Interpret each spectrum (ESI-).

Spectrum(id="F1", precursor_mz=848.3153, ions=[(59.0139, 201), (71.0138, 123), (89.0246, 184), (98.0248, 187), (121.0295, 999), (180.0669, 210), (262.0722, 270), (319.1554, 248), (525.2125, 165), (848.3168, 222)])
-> By mass alone: 98.0248 C4H4NO2-, 89.0246 C3H5O3-, 71.0138 C3H3O2-, 59.0139 C2H3O2-. No confident formula. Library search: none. Energy setting: 27.5.

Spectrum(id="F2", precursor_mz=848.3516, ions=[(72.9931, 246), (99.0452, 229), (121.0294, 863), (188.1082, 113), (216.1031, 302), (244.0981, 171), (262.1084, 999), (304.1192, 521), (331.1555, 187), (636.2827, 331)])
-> By mass alone: 99.0452 C5H7O2-, 72.9931 C2HO3-. No confident formula. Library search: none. Energy setting: 27.5.

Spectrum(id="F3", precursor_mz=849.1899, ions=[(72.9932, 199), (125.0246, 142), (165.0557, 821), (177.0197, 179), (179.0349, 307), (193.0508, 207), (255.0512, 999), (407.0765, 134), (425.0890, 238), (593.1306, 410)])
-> By mass alone: 125.0246 C6H5O3-, 72.9932 C2HO3-. No confident formula. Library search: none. Energy setting: 27.5.

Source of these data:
Source given for the study: Taxus wallichiana var. chinensis
Acquired on: Q Exactive
Project: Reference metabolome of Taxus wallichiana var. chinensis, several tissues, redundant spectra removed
